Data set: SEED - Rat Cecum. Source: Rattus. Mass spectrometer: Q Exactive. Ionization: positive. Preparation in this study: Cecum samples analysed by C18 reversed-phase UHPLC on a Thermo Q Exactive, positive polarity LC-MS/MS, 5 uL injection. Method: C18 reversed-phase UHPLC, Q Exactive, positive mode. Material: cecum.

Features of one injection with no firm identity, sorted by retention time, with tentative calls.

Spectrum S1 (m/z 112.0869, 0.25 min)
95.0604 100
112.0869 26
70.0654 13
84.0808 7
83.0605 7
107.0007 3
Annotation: [M+H]+ of C5H9N3, probably Histamine, NCCc1c[nH]cn1. Estimated probability 0.80.
Possible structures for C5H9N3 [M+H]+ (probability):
0.80 Histamine, NCCc1c[nH]cn1
0.20 not listed
Peak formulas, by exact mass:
70.0654: C4H8N+ (loss of CH2N2)
83.0605: C4H7N2+ (loss of CH3N)
95.0604: C5H7N2+ (loss of NH3)
112.0869: C5H10N3+ precursor

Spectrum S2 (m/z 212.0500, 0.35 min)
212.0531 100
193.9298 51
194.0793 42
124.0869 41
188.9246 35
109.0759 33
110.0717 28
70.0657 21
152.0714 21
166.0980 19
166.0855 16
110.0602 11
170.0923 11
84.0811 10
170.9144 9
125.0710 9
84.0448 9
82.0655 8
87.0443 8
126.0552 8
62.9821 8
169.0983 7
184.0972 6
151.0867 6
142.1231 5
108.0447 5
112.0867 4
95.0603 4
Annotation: Small ions: 126.0552 C6H8NO2+, 125.0710 C6H9N2O+, 124.0869 C6H10N3+, 110.0602 C6H8NO+, 109.0759 C6H9N2+, 108.0447 C6H6NO+, 95.0603 C5H7N2+, 84.0448 C4H6NO+, 82.0655 C5H8N+, 70.0657 C4H8N+. Often a marker: 84.0448 (glutamate or glutamine fragment), 70.0657 (proline immonium); isomers are possible.

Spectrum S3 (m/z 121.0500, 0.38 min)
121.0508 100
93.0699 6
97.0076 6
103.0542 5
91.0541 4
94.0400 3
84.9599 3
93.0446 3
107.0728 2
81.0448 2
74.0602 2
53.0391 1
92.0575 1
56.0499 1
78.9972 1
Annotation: Precursor loses HCN to 94.0400. Small ions: 94.0400 C4H4N3+, 93.0446 C5H5N2+, 56.0499 C3H6N+, 53.0391 C4H5+.

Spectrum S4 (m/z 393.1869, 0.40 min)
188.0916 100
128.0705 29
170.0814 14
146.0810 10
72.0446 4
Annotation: Likely formula C16H28N2O9 ([M+H]+, ion C16H29N2O9+). Likely class: Organooxygen compounds. Estimated probability 0.81.
Possible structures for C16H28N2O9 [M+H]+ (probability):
0.11 CC(=O)NC1C(O)C(C)OC(OC2C(O)C(C)OC(O)C2NC(C)=O)C1O (in silico)
0.03 alpha-FucpNAc-(1->3)-FucpNAc, CC(=O)NC1C(OC2C(O)C(C)OC(O)C2NC(C)=O)OC(C)C(O)C1O
0.86 not listed
Peak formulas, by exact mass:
128.0705: C6H10NO2+
146.0810: C6H12NO3+
170.0814: C8H12NO3+
188.0916: C8H14NO4+

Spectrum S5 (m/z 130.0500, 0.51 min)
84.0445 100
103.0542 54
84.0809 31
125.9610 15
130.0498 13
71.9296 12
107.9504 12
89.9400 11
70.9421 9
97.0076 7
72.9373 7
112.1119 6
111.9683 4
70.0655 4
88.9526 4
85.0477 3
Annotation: Tentatively Pyroglutamic acid, O=C1CCC(C(=O)O)N1 (C5H7NO3, [M+H]+). Some main peaks are unassigned, so the spectrum may be mixed.

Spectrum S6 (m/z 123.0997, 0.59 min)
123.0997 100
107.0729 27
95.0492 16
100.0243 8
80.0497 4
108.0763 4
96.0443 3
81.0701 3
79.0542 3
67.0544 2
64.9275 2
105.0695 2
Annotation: Tentative composition C8H12N+. What was isolated is the M+1 isotope of that ion. Estimated probability 0.84.

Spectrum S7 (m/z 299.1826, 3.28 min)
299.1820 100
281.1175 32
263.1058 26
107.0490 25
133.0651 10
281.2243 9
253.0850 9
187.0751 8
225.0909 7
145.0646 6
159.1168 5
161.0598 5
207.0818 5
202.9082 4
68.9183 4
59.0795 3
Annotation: Small ions: 159.1168 C12H15+.

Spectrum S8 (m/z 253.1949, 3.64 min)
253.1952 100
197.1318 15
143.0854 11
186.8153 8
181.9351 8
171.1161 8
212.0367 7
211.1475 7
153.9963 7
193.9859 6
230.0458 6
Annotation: Tentative composition C19H25+.

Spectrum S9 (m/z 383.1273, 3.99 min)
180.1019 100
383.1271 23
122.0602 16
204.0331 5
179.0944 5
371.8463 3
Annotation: Ranked ion formulas (unconfirmed): C17H23N2O6S+ 0.25. Small ions: 122.0602 C7H8NO+.

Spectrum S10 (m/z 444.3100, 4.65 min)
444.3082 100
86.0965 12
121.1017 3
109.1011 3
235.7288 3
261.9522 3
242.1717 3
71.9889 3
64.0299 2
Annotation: Tentative composition C27H42NO4+. Estimated probability 0.82.
Peak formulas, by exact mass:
64.0299: C5H4+•
86.0965: C5H12N+
109.1011: C8H13+
121.1017: C9H13+
444.3082: C27H42NO4+ precursor

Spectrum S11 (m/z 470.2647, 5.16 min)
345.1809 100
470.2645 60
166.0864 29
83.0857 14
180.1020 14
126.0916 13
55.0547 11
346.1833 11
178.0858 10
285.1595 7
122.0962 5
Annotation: Ranked ion formulas (unconfirmed): C26H36N3O5+ 0.60. The first would be C26H35N3O5 as [M+H]+. If C26H36N3O5+: fragments: 345.1809 C19H25N2O4+, 285.1595 C17H21N2O2+, 180.1020 C10H14NO2+, 178.0858 C10H12NO2+, 166.0864 C9H12NO2+, 126.0916 C7H12NO+, 122.0962 C8H12N+, 83.0857 C6H11+, 55.0547 C4H7+.

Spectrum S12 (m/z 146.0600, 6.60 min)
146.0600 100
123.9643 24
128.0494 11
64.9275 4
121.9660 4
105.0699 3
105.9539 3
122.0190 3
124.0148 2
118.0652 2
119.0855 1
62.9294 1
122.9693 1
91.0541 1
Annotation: Tentative composition C9H8NO+.

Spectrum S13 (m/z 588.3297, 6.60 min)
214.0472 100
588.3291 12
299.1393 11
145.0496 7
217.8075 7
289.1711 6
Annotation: Tentative composition C29H51NO9P+. Estimated probability 0.60.
Peak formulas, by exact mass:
145.0496: C6H9O4+
214.0472: C5H13NO6P+
588.3291: C29H51NO9P+ precursor

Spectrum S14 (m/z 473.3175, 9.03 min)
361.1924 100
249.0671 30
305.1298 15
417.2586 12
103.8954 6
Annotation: Likely formula C29H45O3P ([M+H]+, ion C29H46O3P+). Likely class: Benzene and substituted derivatives. A better scan would help confirm this. Estimated probability 0.88.
Possible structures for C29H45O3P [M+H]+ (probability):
0.22 CC(C)(C)c1ccc(OP(C)(=O)Oc2ccc(C(C)(C)C)cc2C(C)(C)C)c(C(C)(C)C)c1
0.12 bis(2,4-ditert-butylphenyl) methyl phosphite, COP(Oc1ccc(C(C)(C)C)cc1C(C)(C)C)Oc1ccc(C(C)(C)C)cc1C(C)(C)C
0.10 Cc1cc(C(C)(C)C)c(OP(O)Oc2ccc(C(C)(C)C)cc2C(C)(C)C)c(C(C)(C)C)c1
0.56 not listed
Peak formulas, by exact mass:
249.0671: C13H14O3P+
305.1298: C17H22O3P+ (loss of C12H24)
361.1924: C21H30O3P+ (loss of C8H16)

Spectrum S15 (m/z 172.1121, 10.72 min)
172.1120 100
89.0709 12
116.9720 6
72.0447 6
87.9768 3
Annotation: Tentative composition C12H14N+. A better scan would help confirm this.
